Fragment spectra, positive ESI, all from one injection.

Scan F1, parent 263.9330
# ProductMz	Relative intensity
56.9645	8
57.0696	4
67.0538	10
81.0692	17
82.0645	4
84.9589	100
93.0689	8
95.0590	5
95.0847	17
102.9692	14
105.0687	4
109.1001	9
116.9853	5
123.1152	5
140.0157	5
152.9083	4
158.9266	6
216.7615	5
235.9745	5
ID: Unassigned. It comes off at 407 s.

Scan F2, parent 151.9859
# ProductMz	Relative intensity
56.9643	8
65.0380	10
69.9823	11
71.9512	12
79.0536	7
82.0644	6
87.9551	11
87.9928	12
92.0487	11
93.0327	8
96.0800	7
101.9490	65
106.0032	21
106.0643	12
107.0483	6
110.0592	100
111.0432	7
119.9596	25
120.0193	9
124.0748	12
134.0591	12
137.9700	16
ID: Precursor loses CH4O to 119.9596. It comes off at 406 s.

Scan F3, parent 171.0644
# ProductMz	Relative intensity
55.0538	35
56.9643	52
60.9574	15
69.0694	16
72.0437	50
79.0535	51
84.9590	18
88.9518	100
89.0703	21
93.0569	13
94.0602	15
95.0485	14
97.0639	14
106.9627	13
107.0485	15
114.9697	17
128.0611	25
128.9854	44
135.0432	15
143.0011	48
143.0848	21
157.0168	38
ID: C8H11O4+; most likely C8H10O4 as [M+H]+. No structure assigned. Some main peaks are unassigned, so the spectrum may be mixed. It comes off at 432 s.

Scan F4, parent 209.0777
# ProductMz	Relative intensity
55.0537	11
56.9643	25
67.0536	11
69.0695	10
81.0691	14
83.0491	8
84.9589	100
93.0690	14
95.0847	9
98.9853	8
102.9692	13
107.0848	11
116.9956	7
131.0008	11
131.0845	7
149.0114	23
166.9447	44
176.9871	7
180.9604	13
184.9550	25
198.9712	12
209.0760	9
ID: Composition C9H14NaO4+; not identified further. Another ion of the same compound would help confirm this. Some main peaks are unassigned, so the spectrum may be mixed. It comes off at 401 s.

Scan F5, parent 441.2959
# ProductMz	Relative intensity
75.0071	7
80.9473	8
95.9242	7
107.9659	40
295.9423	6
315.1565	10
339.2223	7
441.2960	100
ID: Ion formula probably C26H42NaO4+. It comes off at 431 s.

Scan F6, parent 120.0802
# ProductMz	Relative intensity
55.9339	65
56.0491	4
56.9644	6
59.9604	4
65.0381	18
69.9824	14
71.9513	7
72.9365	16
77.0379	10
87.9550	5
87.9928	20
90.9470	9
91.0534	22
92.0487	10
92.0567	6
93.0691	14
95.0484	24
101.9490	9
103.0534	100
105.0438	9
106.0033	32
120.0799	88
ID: Composition C8H10N+; not identified further. It comes off at 401 s.

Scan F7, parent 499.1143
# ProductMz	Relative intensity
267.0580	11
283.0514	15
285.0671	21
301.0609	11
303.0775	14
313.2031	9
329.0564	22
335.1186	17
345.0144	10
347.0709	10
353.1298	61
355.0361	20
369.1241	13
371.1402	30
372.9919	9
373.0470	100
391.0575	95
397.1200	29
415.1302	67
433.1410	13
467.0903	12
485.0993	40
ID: Reads as iron adduct ion (FeC17H33NO10S+). It comes off at 437 s.

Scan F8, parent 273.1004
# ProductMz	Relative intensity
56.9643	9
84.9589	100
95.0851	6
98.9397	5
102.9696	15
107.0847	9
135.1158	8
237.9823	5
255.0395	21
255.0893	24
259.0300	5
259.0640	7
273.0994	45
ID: Precursor loses H2O to 255.0893. Fragments with one fitting formula: 135.1158 C10H15+, 107.0847 C8H11+, 95.0851 C7H11+. It comes off at 417 s.

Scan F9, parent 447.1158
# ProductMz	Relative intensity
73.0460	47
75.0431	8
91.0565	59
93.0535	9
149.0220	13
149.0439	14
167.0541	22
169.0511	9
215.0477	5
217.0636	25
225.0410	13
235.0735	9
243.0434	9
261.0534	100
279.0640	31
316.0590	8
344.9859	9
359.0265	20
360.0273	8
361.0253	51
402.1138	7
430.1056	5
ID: Fragments with one fitting formula: 93.0535 C3H9O3+, 75.0431 C3H7O2+. It comes off at 396 s.

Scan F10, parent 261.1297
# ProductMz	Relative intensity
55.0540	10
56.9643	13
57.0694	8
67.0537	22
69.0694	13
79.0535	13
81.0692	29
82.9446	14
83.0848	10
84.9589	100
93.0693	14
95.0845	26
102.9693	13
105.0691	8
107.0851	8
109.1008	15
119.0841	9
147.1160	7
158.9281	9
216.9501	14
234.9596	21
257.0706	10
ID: Composition C10H22NaO6+; not identified further. Another ion of the same compound would help confirm this. Some main peaks are unassigned, so the spectrum may be mixed. It comes off at 418 s.

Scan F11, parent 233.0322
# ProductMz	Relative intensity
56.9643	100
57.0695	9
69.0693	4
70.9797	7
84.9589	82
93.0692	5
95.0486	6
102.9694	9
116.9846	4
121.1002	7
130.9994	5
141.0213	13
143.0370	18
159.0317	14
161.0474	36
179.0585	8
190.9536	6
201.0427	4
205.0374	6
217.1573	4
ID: Reads as calcium adduct ion (CaC7H13O6+). It comes off at 437 s.

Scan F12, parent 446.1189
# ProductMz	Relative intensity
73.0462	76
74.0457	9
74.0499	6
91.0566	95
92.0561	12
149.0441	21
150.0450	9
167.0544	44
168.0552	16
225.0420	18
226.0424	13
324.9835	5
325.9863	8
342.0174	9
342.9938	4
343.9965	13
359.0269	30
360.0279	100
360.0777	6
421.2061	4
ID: Likely siloxane background ion. It comes off at 396 s.

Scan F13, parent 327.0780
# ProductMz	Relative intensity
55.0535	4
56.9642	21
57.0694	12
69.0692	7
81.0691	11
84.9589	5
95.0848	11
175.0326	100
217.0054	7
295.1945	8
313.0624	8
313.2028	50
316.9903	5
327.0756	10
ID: Fragments with one fitting formula: 95.0848 C7H11+, 81.0691 C6H9+, 69.0692 C5H9+, 57.0694 C4H9+. It comes off at 438 s.

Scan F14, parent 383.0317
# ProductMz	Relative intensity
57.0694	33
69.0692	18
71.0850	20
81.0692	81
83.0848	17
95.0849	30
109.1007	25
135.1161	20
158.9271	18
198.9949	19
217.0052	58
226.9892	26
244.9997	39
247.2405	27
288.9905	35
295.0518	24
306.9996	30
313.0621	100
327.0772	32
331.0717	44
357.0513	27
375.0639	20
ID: Fragments with one fitting formula: 135.1161 C10H15+, 109.1007 C8H13+, 95.0849 C7H11+, 83.0848 C6H11+, 81.0692 C6H9+, 71.0850 C5H11+, 69.0692 C5H9+, 57.0694 C4H9+. It comes off at 436 s.

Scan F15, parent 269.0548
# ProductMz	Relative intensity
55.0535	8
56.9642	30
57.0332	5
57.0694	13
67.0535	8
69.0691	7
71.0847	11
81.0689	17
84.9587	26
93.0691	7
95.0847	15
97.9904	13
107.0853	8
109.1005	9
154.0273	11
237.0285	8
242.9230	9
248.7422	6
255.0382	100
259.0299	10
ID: Formula candidates: C14H9N2O4+ (score 0.34, explains 51%). Fragments with one fitting formula: 109.1005 C8H13+, 95.0847 C7H11+, 93.0691 C7H9+, 81.0689 C6H9+, 71.0847 C5H11+, 69.0691 C5H9+, 67.0535 C5H7+, 57.0694 C4H9+, 57.0332 C3H5O+, 55.0535 C4H7+. It comes off at 419 s.

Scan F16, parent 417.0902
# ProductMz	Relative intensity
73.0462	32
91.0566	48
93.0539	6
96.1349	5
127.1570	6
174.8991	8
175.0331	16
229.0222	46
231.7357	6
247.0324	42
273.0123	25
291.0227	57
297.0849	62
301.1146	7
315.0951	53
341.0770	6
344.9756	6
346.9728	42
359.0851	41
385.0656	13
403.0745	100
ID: Fragments with one fitting formula: 93.0539 C3H9O3+. It comes off at 437 s.

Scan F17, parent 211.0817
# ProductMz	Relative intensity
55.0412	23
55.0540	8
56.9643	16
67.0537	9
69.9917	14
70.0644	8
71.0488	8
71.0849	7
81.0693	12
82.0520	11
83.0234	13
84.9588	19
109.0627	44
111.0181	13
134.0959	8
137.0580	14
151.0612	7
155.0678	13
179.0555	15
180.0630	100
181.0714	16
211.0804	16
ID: C8H11N4O3+; most likely C8H10N4O3 as [M+H]+. No structure assigned. It comes off at 429 s.
Peak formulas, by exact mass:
- m/z 211.0804 C8H11N4O3+ precursor
- m/z 181.0714 C7H9N4O2+ (loss of CH2O)
- m/z 180.0630 C7H8N4O2+•
- m/z 179.0555 C7H7N4O2+ (loss of CH4O)
- m/z 155.0678 C6H9N3O2+•
- m/z 151.0612 C6H7N4O+ (loss of C2H4O2)
- m/z 111.0181 C4H3N2O2+
- m/z 109.0627 C5H7N3+•
- m/z 83.0234 C3H3N2O+
- m/z 81.0693 C6H9+
- m/z 71.0849 C5H11+
- m/z 71.0488 C4H7O+
- m/z 70.0644 C4H8N+
- m/z 69.9917 C2NO2+
- m/z 67.0537 C5H7+
- m/z 55.0540 C4H7+

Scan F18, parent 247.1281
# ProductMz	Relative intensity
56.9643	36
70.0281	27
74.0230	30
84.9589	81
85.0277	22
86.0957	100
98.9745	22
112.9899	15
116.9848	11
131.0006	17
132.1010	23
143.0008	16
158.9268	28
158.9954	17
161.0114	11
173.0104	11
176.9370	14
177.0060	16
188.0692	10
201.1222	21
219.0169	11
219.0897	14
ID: C10H19N2O5+; most likely C10H18N2O5 as [M+H]+. No structure assigned. Some main peaks are unassigned, so the spectrum may be mixed. It comes off at 416 s.

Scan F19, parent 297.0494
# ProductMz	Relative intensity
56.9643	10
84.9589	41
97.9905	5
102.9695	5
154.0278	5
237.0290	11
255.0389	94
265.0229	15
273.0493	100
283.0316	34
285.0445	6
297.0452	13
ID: Precursor loses CH4O to 265.0229, C2H2O to 255.0389, C2H4O2 to 237.0290. It comes off at 418 s.

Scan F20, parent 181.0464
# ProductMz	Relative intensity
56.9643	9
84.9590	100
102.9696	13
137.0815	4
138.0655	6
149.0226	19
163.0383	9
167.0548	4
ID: Ion formula probably C7H10NaO4+. Another ion of the same compound would help confirm this. Some main peaks are unassigned, so the spectrum may be mixed. It comes off at 402 s.

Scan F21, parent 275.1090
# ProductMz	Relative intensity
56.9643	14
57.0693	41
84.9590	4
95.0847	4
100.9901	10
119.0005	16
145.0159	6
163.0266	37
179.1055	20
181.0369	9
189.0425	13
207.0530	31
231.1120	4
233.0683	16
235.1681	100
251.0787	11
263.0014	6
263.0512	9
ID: Reads as calcium adduct ion (CaC10H23N2O2S+). It comes off at 418 s.

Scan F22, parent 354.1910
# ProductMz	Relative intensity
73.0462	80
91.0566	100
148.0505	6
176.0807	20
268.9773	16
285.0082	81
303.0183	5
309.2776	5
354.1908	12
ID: Likely metal adduct ion. It comes off at 426 s.

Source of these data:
Organism: Homo sapiens
MS platform: Orbitrap Fusion Lumos
This injection: material: plasma (NIST SRM 1950); extract: cold ethanol protein precipitation; method: C18 HSS T3, positive mode
Data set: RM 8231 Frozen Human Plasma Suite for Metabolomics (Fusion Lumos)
